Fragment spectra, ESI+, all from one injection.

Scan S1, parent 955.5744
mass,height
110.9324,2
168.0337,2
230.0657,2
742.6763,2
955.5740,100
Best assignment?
Tentative composition C56H84KO10+. This ion alone may not settle the call. RT 6.3 min. CE 25.

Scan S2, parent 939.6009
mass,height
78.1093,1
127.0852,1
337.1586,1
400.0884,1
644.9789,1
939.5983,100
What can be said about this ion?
Tentative composition C56H84NaO10+. This ion alone may not settle the call. RT 6.3 min. CE 25.

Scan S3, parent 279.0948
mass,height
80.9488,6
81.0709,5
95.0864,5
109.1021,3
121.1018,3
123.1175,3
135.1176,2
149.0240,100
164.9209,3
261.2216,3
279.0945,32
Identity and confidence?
Tentative composition C18H16OP+. A better scan would help confirm this. Much of the strong signal is not assigned to this ion. The spectrum may be mixed. RT 6.3 min. CE 25.

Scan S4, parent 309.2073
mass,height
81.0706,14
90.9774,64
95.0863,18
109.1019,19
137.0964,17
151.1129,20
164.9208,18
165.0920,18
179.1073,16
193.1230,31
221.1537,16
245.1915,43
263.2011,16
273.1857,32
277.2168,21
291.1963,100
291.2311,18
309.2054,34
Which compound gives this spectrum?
Tentative composition C18H29O4+. The call may need more than this one scan. RT 6.3 min. CE 25.

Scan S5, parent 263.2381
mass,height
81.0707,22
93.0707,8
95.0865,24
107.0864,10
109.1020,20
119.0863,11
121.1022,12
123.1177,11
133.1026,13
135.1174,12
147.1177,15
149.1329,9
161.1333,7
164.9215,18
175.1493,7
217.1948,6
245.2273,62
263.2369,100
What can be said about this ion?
Fragments with one fitting formula: 161.1333 C12H17+, 147.1177 C11H15+, 135.1174 C10H15+, 133.1026 C10H13+, 123.1177 C9H15+, 121.1022 C9H13+, 119.0863 C9H11+, 109.1020 C8H13+, 107.0864 C8H11+, 95.0865 C7H11+, 93.0707 C7H9+, 81.0707 C6H9+. Formula: undetermined. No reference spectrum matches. RT 6.4 min. CE 25.

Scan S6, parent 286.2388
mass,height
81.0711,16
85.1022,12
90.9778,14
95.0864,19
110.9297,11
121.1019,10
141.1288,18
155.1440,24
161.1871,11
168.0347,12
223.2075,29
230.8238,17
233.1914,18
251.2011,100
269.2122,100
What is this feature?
C16H32NO3+; most likely C16H28O3 as [M+NH4]+. No structure assigned. RT 6.4 min. CE 25.

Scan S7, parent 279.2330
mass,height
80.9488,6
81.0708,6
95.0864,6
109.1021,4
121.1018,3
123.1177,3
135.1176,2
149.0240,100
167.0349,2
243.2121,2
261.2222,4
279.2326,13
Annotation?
Ion formula C18H31O2+; adduct and structure open. Much of the strong signal is not assigned to this ion. The spectrum may be mixed. RT 6.4 min. CE 25.

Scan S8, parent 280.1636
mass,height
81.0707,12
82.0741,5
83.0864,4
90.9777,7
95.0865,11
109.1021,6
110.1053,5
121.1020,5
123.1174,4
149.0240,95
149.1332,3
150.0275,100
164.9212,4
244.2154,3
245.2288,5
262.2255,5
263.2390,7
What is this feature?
Ion formula C16H23O4+; adduct and structure open. Likely class: Benzene and substituted derivatives. The selected precursor is its M+1 isotope peak. Estimated probability 0.98. The spectrum may be mixed. RT 6.4 min. CE 25.

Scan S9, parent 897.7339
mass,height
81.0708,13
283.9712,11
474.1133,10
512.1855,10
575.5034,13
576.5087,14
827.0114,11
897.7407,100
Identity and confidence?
Ion formula C55H102KO6+; adduct and structure open. This ion alone may not settle the call. RT 6.4 min. CE 25.

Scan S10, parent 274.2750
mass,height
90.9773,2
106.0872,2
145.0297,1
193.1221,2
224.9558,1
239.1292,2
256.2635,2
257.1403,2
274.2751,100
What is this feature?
Ion formula C16H36NO2+; adduct and structure open. A better scan would help confirm this. RT 6.5 min. CE 25.

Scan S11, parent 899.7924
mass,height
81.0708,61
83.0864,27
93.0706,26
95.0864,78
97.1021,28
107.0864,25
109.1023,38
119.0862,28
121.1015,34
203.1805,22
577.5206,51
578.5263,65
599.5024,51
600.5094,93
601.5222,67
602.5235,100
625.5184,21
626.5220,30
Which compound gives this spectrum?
Ion formula C57H104NO6+; adduct and structure open. Likely class: Glycerolipids. The selected precursor is its M+1 isotope peak. Estimated probability 0.98. RT 6.5 min. CE 25.

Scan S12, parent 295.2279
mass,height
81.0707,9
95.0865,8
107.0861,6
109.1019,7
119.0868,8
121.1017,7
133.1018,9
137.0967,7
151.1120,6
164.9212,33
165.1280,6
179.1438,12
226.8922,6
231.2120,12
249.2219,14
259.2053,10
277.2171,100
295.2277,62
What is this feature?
Ion formula C18H31O3+; adduct and structure open. RT 6.5 min. CE 25.

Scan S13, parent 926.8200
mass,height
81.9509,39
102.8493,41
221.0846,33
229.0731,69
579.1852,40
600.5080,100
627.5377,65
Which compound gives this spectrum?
Tentative composition C59H108NO6+. RT 6.5 min. CE 25.

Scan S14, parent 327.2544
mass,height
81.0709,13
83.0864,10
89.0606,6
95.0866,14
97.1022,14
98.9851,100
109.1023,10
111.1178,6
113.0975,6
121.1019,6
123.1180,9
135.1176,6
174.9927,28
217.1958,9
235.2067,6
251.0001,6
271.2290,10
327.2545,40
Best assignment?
Ion formula C19H35O4+; adduct and structure open. A better scan would help confirm this. RT 6.5 min. CE 25.

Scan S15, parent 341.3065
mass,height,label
81.0709,28,C6H9+
83.0866,34,C6H11+
90.9777,26,
95.0864,43,C7H11+
97.1022,39,C7H13+
109.1024,25,C8H13+
111.1177,27,C8H15+
123.1174,21,C9H15+
147.1178,15,C11H15+
155.1443,16,C10H19O+
193.1586,16,
227.8659,17,
245.2272,27,
253.2549,18,C17H33O+ loss of C4H8O2
263.2383,31,C18H31O+ loss of C3H10O2
281.2481,22,
299.2587,100,
341.3082,31,C21H41O3+ precursor
Annotation?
C21H41O3+; most likely C21H40O3 as [M+H]+. No structure assigned. Estimated probability 0.82. RT 6.6 min. CE 25.

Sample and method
Organism: Mus musculus
Mass spectrometer: Thermo Q Exactive Plus Orbitrap
Study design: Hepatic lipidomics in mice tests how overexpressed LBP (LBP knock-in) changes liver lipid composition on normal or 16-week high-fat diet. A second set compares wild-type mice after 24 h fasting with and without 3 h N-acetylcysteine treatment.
Sample: genotype: LBP overexpression knock-in (LBP KI/KI); method: positive mode, reversed phase C18; material: liver; treatment: normal diet; time: 16 weeks
Data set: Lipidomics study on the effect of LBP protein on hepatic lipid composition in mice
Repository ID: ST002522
